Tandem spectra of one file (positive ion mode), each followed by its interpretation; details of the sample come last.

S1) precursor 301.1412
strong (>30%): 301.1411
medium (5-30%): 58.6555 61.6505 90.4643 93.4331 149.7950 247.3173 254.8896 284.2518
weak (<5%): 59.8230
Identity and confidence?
The ion is C16H22NaO4+. Another ion of the same compound would help confirm this. RT = 636 s

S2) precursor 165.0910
strong (>30%): 115.9642 119.0856 [C9H11+ (loss of CH2O2)] 137.0598 [C8H9O2+ (loss of C2H4)] 137.0961 [C9H13O+ (loss of CO)] 147.0806 [C10H11O+ (loss of H2O)] 165.0910 [precursor]
medium (5-30%): 72.9375 91.0543 [C7H7+ (loss of C3H6O2)] 109.1013 [C8H13+ (loss of C2O2)] 113.9638 116.9721 125.0597 [C7H9O2+ (loss of C3H4)] 131.9742 133.9748
What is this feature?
Ion C10H13O2+, likely [M+H]+ of C10H12O2; structure open. Estimated probability 0.79. RT = 631 s.
Candidates for C10H12O2 [M+H]+, with the chance of each: 0.13 Thymoquinone, CC1=CC(=O)C(C(C)C)=CC1=O; 0.09 3-methyl-6-propan-2-ylcyclohexa-3,5-diene-1,2-dione, CC1=CC=C(C(C)C)C(=O)C1=O; 0.07 2-methyl-6-propan-2-ylcyclohexa-2,5-diene-1,4-dione, CC1=CC(=O)C=C(C(C)C)C1=O; 0.05 2-ethylidene-4-propan-2-ylcyclopent-4-ene-1,3-dione, CC=C1C(=O)C=C(C(C)C)C1=O; 0.04 2,6-dimethyl-2,3-dihydro-1-benzofuran-4-ol, Cc1cc(O)c2c(c1)OC(C)C2; 0.62 something else

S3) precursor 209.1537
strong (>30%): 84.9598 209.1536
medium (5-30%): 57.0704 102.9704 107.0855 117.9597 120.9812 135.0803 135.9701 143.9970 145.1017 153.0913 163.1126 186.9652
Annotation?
Ion C13H21O2+, likely [M+H]+ of C13H20O2; structure open. RT = 614 s

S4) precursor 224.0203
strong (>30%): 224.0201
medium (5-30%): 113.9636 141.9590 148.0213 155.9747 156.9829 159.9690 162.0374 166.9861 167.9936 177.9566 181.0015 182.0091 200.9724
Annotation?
Best ion formula, uncertain: C10H10NOS2+. A better scan would help confirm this. RT = 622 s

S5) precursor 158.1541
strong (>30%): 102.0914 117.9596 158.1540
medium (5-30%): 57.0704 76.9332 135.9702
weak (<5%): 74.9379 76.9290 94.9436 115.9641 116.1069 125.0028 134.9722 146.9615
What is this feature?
Ion C9H20NO+, likely [M+H]+ of C9H19NO; structure open. RT = 618 s

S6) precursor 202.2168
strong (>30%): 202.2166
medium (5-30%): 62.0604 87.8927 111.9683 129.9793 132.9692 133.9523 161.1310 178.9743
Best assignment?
Ion C12H28NO+, likely [M+H]+ of C12H27NO; structure open. RT = 614 s

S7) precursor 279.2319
strong (>30%): 57.0704 [C4H9+] 67.0546 [C5H7+] 81.0701 [C6H9+] 85.1012 [C6H13+] 95.0858 [C7H11+] 109.1014 [C8H13+] 113.0960 [C7H13O+] 123.1168 [C9H15+] 149.0233 219.0574 279.2323 [precursor]
medium (5-30%): 93.0700 [C7H9+] 121.1011 [C9H13+] 135.1169 [C10H15+]
What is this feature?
The ion is C18H31O2+. Estimated probability 1.00. RT = 620 s

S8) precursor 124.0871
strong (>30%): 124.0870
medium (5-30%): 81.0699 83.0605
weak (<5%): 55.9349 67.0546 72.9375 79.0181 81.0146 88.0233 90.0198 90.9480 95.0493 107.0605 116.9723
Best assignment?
The ion is C6H10N3+. RT = 629 s

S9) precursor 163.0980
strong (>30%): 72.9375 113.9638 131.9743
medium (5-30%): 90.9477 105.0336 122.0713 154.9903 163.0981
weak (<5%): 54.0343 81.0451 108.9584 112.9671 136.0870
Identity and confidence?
Best ion formula, uncertain: C8H11N4+. A better scan would help confirm this. Much of the strong signal is not assigned to this ion. RT = 636 s

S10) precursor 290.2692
strong (>30%): 242.2483 [C15H32NO+ (loss of CH4O2)] 290.2692 [precursor]
medium (5-30%): 57.0704 [C4H9+] 74.0602 [C3H8NO+] 88.0759 [C4H10NO+] 118.0863 [C5H12NO2+] 122.0811 [C4H12NO3+]
weak (<5%): 56.0499 [C3H6N+] 56.9651 58.0656 [C3H8N+] 64.0763 71.0858 [C5H11+] 243.2510
Identity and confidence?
[M+H]+ of C16H35NO3; a weak lead is N,N-bis(2-hydroxyethyl)dodecan-1-amine oxide, CCCCCCCCCCCC[N+]([O-])(CCO)CCO or something close to it. Class: Organonitrogen compounds. Estimated probability 0.51. RT = 621 s.
Candidates for C16H35NO3 [M+H]+, with the chance of each: 0.36 N,N-bis(2-hydroxyethyl)dodecan-1-amine oxide, CCCCCCCCCCCC[N+]([O-])(CCO)CCO; 0.64 something else

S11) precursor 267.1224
strong (>30%): 107.0492 [C7H7O+] 267.1230 [precursor]
medium (5-30%): 69.0702 [C5H9+] 71.0496 [C4H7O+] 83.0494 [C5H7O+] 85.0284 [C4H5O2+] 91.0544 [C7H7+] 109.1017 [C8H13+] 123.0807 [C8H11O+] 137.0957 [C9H13O+] 159.0811 [C11H11O+] 191.1645 249.1849
weak (<5%): 168.9452
Identity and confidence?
The ion is C14H19O5+. A better scan would help confirm this. Estimated probability 0.96. RT = 622 s

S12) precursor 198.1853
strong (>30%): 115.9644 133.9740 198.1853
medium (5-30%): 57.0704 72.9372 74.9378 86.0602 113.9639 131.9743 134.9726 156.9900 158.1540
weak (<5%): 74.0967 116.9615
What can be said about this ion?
Best ion formula, uncertain: C12H24NO+. A better scan would help confirm this. Much of the strong signal is not assigned to this ion. RT = 628 s

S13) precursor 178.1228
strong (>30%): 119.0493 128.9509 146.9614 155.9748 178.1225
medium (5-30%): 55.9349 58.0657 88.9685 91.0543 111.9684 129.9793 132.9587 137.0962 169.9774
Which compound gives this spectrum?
Best ion formula, uncertain: C11H16NO+. Much of the strong signal is not assigned to this ion. RT = 619 s

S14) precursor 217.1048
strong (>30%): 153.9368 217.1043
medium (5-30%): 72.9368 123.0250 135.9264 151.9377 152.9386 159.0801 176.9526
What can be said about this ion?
Reads as inorganic or metal-containing ion. Estimated probability 0.80. RT = 617 s

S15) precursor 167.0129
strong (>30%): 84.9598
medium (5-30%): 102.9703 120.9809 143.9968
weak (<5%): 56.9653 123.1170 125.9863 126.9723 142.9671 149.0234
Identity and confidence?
Reads as inorganic or metal-containing ion. Estimated probability 0.80. RT = 615 s

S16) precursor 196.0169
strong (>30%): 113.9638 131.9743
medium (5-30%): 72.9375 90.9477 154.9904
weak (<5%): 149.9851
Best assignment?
Reads as inorganic or metal-containing ion. Estimated probability 0.80. RT = 613 s

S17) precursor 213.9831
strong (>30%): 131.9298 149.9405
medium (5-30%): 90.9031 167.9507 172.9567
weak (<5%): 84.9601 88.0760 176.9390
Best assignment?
Reads as inorganic or metal-containing ion. Estimated probability 0.80. RT = 610 s

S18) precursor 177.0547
strong (>30%): 149.0234 [C8H5O3+ (loss of C2H4)]
medium (5-30%): 98.9840 107.0857 111.9681 119.0492 [C8H7O+ (loss of C2H2O2)] 119.0854 121.1012 135.9263 144.9660 153.9376 159.1172 171.9471
What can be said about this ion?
Best ion formula, uncertain: C10H9O3+. Estimated probability 0.71. RT = 623 s.
Candidates for C10H10O4 [M+H-H2O]+, with the chance of each: 0.30 Monoethyl phthalate, CCOC(=O)c1ccccc1C(=O)O; 0.70 something else

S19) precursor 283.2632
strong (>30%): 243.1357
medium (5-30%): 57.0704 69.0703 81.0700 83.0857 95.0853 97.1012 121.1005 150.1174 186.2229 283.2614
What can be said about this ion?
Ion C18H35O2+, likely [M+H]+ of C18H34O2; structure open. Much of the strong signal is not assigned to this ion. RT = 631 s

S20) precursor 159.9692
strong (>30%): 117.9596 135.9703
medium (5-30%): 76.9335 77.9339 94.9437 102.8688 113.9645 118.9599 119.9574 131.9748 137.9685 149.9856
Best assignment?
Reads as inorganic or metal-containing ion. Estimated probability 0.80. RT = 631 s

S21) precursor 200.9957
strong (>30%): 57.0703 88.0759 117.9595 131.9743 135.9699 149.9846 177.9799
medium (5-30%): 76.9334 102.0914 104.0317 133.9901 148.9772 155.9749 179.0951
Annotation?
Reads as inorganic or metal-containing ion. Estimated probability 0.65. RT = 631 s

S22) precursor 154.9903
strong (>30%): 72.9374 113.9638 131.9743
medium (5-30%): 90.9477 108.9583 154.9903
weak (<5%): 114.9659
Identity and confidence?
Reads as inorganic or metal-containing ion. Estimated probability 0.80. RT = 635 s

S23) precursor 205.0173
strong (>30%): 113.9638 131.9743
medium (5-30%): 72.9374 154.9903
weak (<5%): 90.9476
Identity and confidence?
Reads as inorganic or metal-containing ion. Estimated probability 0.80. RT = 623 s

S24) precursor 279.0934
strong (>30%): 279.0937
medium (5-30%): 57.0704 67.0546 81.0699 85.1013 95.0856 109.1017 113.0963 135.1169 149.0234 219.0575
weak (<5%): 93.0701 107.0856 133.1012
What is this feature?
Best ion formula, uncertain: C18H16OP+. RT = 619 s

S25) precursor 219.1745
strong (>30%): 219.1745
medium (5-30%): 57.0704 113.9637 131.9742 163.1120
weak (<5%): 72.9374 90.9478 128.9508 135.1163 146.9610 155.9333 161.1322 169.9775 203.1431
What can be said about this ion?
Ion C15H23O+, likely [M+H]+ of C15H22O; structure open. RT = 634 s

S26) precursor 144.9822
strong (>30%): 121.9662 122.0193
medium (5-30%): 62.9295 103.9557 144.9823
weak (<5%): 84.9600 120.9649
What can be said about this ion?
Reads as inorganic or metal-containing ion. Estimated probability 0.80. RT = 624 s

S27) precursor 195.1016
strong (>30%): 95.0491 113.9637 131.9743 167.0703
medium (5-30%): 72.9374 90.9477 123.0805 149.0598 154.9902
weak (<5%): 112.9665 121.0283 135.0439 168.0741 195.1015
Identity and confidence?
Best ion formula, uncertain: C11H15O3+. Much of the strong signal is not assigned to this ion. RT = 627 s

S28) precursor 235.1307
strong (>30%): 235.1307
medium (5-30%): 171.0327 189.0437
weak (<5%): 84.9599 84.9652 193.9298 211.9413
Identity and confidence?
Best ion formula, uncertain: C12H20NaO3+. Another ion of the same compound would help confirm this. RT = 614 s

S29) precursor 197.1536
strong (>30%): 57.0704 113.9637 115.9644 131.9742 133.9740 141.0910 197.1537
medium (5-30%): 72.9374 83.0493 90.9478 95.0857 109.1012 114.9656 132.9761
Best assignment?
The ion is C12H21O2+. A better scan would help confirm this. RT = 630 s

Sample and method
MS platform: Q Exactive
Run type: blank
Study: Cheese culture extracts 20190516
